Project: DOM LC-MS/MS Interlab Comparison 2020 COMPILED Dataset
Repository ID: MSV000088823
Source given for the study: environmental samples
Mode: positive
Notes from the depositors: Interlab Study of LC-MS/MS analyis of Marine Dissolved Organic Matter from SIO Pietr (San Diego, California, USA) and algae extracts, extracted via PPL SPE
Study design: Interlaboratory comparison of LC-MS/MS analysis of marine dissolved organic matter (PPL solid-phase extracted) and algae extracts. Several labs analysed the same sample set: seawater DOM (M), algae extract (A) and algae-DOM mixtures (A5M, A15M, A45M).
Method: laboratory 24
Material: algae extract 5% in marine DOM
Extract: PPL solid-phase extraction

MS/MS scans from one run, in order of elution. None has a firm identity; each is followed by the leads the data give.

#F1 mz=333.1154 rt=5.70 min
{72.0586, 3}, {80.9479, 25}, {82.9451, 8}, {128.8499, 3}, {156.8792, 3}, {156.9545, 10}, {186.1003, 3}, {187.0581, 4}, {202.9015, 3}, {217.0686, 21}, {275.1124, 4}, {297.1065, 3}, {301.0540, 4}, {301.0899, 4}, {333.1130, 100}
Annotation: Losses from the precursor: CH4O to 301.0899, C6H10O4 to 187.0581.

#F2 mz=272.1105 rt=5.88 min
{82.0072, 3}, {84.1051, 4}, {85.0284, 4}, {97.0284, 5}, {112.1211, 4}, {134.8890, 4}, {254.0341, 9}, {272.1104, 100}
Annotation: Composition C10H19NNaO6+; not identified further. Another ion of the same compound would help confirm this.

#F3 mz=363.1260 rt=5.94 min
{80.9480, 4}, {82.9448, 2}, {167.0036, 2}, {187.0574, 3} C6H12NaO5+, {188.0754, 2}, {201.0733, 3} C7H14NaO5+, {217.0680, 2} C7H14NaO6+, {305.0838, 3} C10H18NaO9+, {312.7041, 2}, {331.1001, 3} C12H20NaO9+, {363.1264, 100} precursor
Annotation: Likely formula C13H24O10 ([M+Na]+, ion C13H24NaO10+). Likely class: Organooxygen compounds. Confidence 0.92.

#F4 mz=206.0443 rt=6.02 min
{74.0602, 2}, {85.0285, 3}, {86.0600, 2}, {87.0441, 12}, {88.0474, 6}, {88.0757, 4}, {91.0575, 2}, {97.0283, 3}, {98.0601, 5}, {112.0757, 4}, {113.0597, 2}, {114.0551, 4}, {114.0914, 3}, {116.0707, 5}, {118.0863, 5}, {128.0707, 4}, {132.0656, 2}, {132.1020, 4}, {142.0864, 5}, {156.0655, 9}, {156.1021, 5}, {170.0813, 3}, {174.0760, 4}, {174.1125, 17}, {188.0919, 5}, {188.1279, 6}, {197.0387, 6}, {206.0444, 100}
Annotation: Small ions: 156.0655 C7H10NO3+, 132.0656 C5H10NO3+, 128.0707 C6H10NO2+, 114.0551 C5H8NO2+, 113.0597 C6H9O2+, 98.0601 C5H8NO+, 97.0283 C5H5O2+, 87.0441 C4H7O2+, 86.0600 C4H8NO+, 85.0285 C4H5O2+.

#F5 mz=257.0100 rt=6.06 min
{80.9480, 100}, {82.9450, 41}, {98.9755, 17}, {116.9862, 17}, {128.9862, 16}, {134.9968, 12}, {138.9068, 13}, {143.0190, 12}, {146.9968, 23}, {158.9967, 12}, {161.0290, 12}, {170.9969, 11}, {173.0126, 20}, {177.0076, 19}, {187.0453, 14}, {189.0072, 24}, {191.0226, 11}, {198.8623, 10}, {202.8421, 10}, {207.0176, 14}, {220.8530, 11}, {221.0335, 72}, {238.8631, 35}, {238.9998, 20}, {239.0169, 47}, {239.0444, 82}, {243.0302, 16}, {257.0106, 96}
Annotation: Losses from the precursor: H2O to 238.9998, HCl to 221.0335.

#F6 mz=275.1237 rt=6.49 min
{53.9604, 1}, {80.9480, 3}, {98.0607, 1} C5H8NO+, {126.0551, 1} C6H8NO2+, {138.9476, 1}, {139.0154, 1}, {160.8882, 1}, {165.0654, 1} C8H9N2O2+, {167.0816, 3} C8H11N2O2+, {200.0793, 4} C8H12N2O4+•, {201.0873, 1} C8H13N2O4+, {213.0873, 1} C9H13N2O4+, {215.1029, 1} C9H15N2O4+, {220.0280, 2}, {220.0837, 1}, {221.9190, 1}, {225.8824, 1}, {227.1022, 3} C10H15N2O4+, {228.0743, 1} C9H12N2O5+•, {229.0823, 2} C9H13N2O5+, {232.9179, 1}, {243.0260, 1}, {243.0471, 1}, {260.1003, 10} C10H16N2O6+•, {275.1241, 100} precursor
Annotation: Likely formula C11H18N2O6 ([M+H]+, ion C11H19N2O6+). Confidence 0.88.
Possible structures for C11H18N2O6 [M+H]+ (probability): Palythine-serine, COC1=C(NC(CO)C(=O)O)CC(O)(CO)CC1=N (0.30) | COC1=C(NCO)CC(O)(CO)CC1=NCC(=O)O (in silico) (0.03) | not listed (0.67)

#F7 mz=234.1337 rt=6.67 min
{83.0491, 14} C5H7O+, {98.0600, 10} C5H8NO+, {99.0441, 14} C5H7O2+, {100.0757, 37} C5H10NO+, {111.0440, 14} C6H7O2+, {118.0862, 20} C5H12NO2+, {120.0808, 10} C8H10N+, {124.0756, 14} C7H10NO+, {125.0597, 17} C7H9O2+, {128.0705, 15} C6H10NO2+, {136.0757, 10} C8H10NO+, {142.0500, 14}, {142.0865, 26} C7H12NO2+, {152.0708, 10} C8H10NO2+, {155.0702, 14} C8H11O3+, {156.0657, 13} C7H10NO3+, {161.0712, 15}, {166.0865, 22} C9H12NO2+, {167.0703, 60} C9H11O3+, {170.0815, 15} C8H12NO3+, {184.0970, 51} C9H14NO3+, {198.1128, 17} C10H16NO3+, {202.1075, 70} C9H16NO4+, {202.1436, 10}, {216.0867, 17}, {216.1229, 19} C10H18NO4+, {217.1072, 30} C10H17O5+, {234.1340, 100} precursor
Annotation: Likely formula C10H19NO5 ([M+H]+, ion C10H20NO5+). This scan alone may not settle the call. Confidence 0.80.

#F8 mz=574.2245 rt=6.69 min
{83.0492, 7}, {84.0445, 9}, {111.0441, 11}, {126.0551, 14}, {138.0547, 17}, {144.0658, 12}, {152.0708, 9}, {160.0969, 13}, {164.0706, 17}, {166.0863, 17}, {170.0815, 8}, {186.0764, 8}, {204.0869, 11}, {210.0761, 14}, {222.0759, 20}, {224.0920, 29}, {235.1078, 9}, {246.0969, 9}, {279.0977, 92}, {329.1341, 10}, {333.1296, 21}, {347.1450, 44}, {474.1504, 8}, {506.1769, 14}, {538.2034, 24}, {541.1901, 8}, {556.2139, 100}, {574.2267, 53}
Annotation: Losses from the precursor: H2O to 556.2139, 2 H2O to 538.2034. Small ions: 170.0815 C8H12NO3+, 166.0863 C9H12NO2+, 160.0969 C7H14NO3+, 152.0708 C8H10NO2+, 144.0658 C6H10NO3+, 138.0547 C7H8NO2+, 126.0551 C6H8NO2+, 111.0441 C6H7O2+, 84.0445 C4H6NO+, 83.0492 C5H7O+. Candidate ion formulas, none certain: C24H36N3O13+ (score 0.44, explains 100%).

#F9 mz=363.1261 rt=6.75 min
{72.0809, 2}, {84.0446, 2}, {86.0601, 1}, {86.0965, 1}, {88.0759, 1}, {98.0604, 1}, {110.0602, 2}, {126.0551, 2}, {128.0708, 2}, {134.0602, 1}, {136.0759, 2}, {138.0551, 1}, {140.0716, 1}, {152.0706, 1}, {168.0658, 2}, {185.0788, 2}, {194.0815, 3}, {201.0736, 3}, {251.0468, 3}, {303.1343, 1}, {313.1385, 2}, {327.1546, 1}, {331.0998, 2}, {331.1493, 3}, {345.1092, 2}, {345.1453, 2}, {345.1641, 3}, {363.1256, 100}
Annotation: Reads as calcium adduct ion (CaC13H27N2O5S+). Confidence 0.53.

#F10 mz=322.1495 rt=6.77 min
{70.0652, 13} C4H8N+, {110.0600, 10} C6H8NO+, {112.0756, 9} C6H10NO+, {122.0713, 15}, {124.0756, 8} C7H10NO+, {128.0704, 10} C6H10NO2+, {130.0864, 13} C6H12NO2+, {135.0439, 9} C8H7O2+, {146.0811, 12} C6H12NO3+, {152.0705, 9} C8H10NO2+, {160.0970, 17} C7H14NO3+, {162.1124, 13} C7H16NO3+, {166.0861, 11} C9H12NO2+, {168.0655, 14} C8H10NO3+, {194.0808, 11} C10H12NO3+, {194.1173, 10} C11H16NO2+, {195.0649, 8} C10H11O4+, {212.0914, 10} C10H14NO4+, {214.9131, 17}, {272.1117, 10}, {286.1277, 14} C13H20NO6+, {290.1248, 16}, {290.1611, 26}, {304.0764, 11}, {304.1176, 13}, {304.1764, 9}, {305.1125, 13}, {322.1451, 100}
Annotation: Likely formula C13H23NO8 ([M+H]+, ion C13H24NO8+). This scan alone may not settle the call. Confidence 0.80.

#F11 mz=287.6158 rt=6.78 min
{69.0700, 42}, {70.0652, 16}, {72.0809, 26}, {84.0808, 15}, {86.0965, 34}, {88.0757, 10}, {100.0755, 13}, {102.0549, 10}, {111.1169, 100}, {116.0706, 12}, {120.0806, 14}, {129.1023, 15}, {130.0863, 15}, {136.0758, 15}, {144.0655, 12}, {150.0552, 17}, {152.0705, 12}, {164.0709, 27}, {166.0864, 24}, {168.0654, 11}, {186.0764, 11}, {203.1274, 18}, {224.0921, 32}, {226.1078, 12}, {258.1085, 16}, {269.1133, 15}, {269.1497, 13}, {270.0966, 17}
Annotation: Small ions: 86.0965 C5H12N+, 84.0808 C5H10N+, 72.0809 C4H10N+, 70.0652 C4H8N+, 69.0700 C5H9+.

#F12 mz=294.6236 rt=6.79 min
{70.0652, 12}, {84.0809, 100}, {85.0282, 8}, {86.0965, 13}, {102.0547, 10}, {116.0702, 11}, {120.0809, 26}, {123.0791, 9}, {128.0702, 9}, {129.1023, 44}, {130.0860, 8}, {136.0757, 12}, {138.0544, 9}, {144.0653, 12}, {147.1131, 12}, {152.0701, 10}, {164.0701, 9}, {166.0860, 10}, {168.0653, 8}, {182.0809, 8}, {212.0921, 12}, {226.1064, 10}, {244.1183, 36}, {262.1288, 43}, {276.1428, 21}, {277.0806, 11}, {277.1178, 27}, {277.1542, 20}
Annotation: Small ions: 86.0965 C5H12N+, 85.0282 C4H5O2+, 84.0809 C5H10N+, 70.0652 C4H8N+.

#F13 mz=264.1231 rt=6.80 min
{83.0491, 1} C5H7O+, {84.0444, 3} C4H6NO+, {85.0284, 2} C4H5O2+, {86.0599, 1} C4H8NO+, {104.0708, 2} C4H10NO2+, {110.0599, 1} C6H8NO+, {111.0441, 3} C6H7O2+, {126.0550, 7} C6H8NO2+, {128.0705, 2} C6H10NO2+, {129.0545, 2} C6H9O3+, {138.0551, 3} C7H8NO2+, {144.0654, 1} C6H10NO3+, {146.0811, 2} C6H12NO3+, {154.0501, 2} C7H8NO3+, {196.0968, 3} C10H14NO3+, {204.1021, 1} C12H14NO2+, {214.1075, 5} C10H16NO4+, {218.1174, 3} C13H16NO2+, {220.1329, 2} C13H18NO2+, {232.0820, 2}, {232.1181, 13}, {246.0755, 2}, {246.0967, 1}, {246.1118, 8} C14H16NO3+, {246.1337, 2}, {246.1486, 2}, {247.1072, 2}, {264.1225, 100} precursor
Annotation: Composition C14H18NO4+; not identified further. Confidence 1.00.

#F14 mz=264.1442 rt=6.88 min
{83.0490, 13} C5H7O+, {84.0445, 34} C4H6NO+, {85.0282, 13} C4H5O2+, {98.0599, 13} C5H8NO+, {104.0704, 16} C4H10NO2+, {111.0441, 24} C6H7O2+, {126.0550, 92} C6H8NO2+, {128.0707, 31} C6H10NO2+, {129.0545, 16} C6H9O3+, {138.0551, 33} C7H8NO2+, {144.0652, 16} C6H10NO3+, {146.0810, 14} C6H12NO3+, {154.0501, 41}, {168.0656, 20} C8H10NO3+, {172.0604, 21}, {196.0602, 13}, {196.0971, 26} C10H14NO3+, {200.0912, 12} C9H14NO4+, {214.0711, 22}, {214.1074, 28} C10H16NO4+, {218.0812, 13}, {218.1178, 40}, {220.1326, 16}, {232.0813, 30}, {232.1182, 59} C10H18NO5+, {246.0758, 16}, {246.1121, 100}, {246.1484, 17}
Annotation: Best ion formula, uncertain: C11H22NO6+. Confidence 0.56.

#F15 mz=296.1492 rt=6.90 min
{84.0806, 1} C5H10N+, {88.0393, 6} C3H6NO2+, {117.0545, 3} C5H9O3+, {120.0807, 1} C8H10N+, {136.0618, 1}, {178.0862, 3} C10H12NO2+, {180.0875, 2} C6H14NO5+, {180.1017, 2} C10H14NO2+, {194.1171, 2} C11H16NO2+, {204.1017, 1} C12H14NO2+, {232.0967, 3} C13H14NO3+, {234.1117, 2} C13H16NO3+, {236.1135, 2}, {236.1275, 6} C13H18NO3+, {238.1072, 7} C12H16NO4+, {250.1063, 3}, {250.1430, 2} C14H20NO3+, {254.1382, 1} C13H20NO4+, {260.0921, 3}, {260.1267, 1}, {264.0857, 1}, {278.0647, 2}, {278.1007, 8}, {278.1196, 2}, {278.1356, 6}, {278.1743, 2}, {279.1334, 1}, {296.1488, 100} precursor
Annotation: Likely formula C15H21NO5 ([M+H]+, ion C15H22NO5+). Confidence 0.88.

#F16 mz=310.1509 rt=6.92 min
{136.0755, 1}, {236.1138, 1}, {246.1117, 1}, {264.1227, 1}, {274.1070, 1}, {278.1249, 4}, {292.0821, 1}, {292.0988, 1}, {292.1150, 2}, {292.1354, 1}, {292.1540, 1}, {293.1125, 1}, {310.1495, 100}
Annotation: Losses from the precursor: CH4O to 278.1249. Small ions: 136.0755 C8H10NO+.

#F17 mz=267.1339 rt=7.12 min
{74.0600, 2} C3H8NO+, {86.0963, 1} C5H12N+, {98.9841, 1}, {120.0805, 2} C8H10N+, {133.1010, 2} C10H13+, {136.0758, 13} C8H10NO+, {166.0866, 3} C9H12NO2+, {175.0749, 1} C11H11O2+, {179.0816, 5} C9H11N2O2+, {189.0599, 2}, {204.1014, 1} C12H14NO2+, {205.0969, 2} C11H13N2O2+, {205.1334, 4} C12H17N2O+, {207.0759, 1} C10H11N2O3+, {207.1125, 2} C11H15N2O2+, {221.0808, 1} C12H13O4+, {221.0914, 2} C11H13N2O3+, {221.1283, 5} C12H17N2O2+, {222.1120, 1} C12H16NO3+, {223.1066, 3}, {231.1129, 7} C13H15N2O2+, {235.1078, 3} C12H15N2O3+, {249.0862, 7}, {249.1233, 20} C13H17N2O3+, {250.0703, 2}, {250.1077, 3} C13H16NO4+, {250.1434, 1}, {267.1333, 100} precursor
Annotation: Likely formula C13H18N2O4 ([M+H]+, ion C13H19N2O4+). Confidence 0.72.

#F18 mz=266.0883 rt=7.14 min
{72.0808, 3}, {86.0963, 3}, {111.0441, 4} C6H7O2+, {113.0230, 2} C5H5O3+, {124.0757, 4} C7H10NO+, {136.0619, 21} C5H6N5+, {162.0774, 26} C7H8N5+, {188.0567, 24} C8H6N5O+, {192.0518, 3} C7H6N5O2+, {192.1017, 3} C9H12N4O+•, {202.0861, 4}, {204.1022, 3}, {206.0673, 23} C8H8N5O2+, {206.1172, 2}, {220.0822, 12} C9H10N5O2+, {220.0959, 7}, {220.1329, 3}, {222.1125, 4}, {230.0818, 3}, {234.0614, 4} C9H8N5O3+, {234.1118, 3}, {238.1076, 3}, {248.0770, 7}, {248.0909, 19}, {248.1272, 10}, {248.1621, 3}, {249.1226, 3}, {266.0874, 100} precursor
Annotation: Likely formula C10H11N5O4 ([M+H]+, ion C10H12N5O4+). Likely class: Carboxylic acids and derivatives. Confidence 0.88.

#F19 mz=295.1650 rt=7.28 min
{86.0965, 43} C5H12N+, {120.0808, 24} C8H10N+, {121.0841, 6}, {166.0862, 4} C9H12NO2+, {182.0814, 7} C9H12NO3+, {189.0908, 5} C12H13O2+, {203.0702, 4} C12H11O3+, {205.0970, 4} C11H13N2O2+, {217.0974, 4} C12H13N2O2+, {219.1128, 4} C12H15N2O2+, {231.1011, 5} C14H15O3+, {231.1129, 13} C13H15N2O2+, {232.0971, 6} C13H14NO3+, {233.1284, 10} C13H17N2O2+, {235.1073, 7} C12H15N2O3+, {249.0867, 5}, {249.1236, 11} C13H17N2O3+, {250.1070, 4} C13H16NO4+, {251.1028, 4} C12H15N2O4+, {251.1391, 9} C13H19N2O3+, {259.1079, 8}, {260.0914, 4}, {263.1024, 12}, {277.0827, 10}, {277.1187, 54}, {277.1530, 9}, {278.1024, 10}, {295.1635, 100} precursor
Annotation: Best ion formula, uncertain: C15H23N2O4+. Another ion of the same compound would help confirm this. Confidence 0.63.
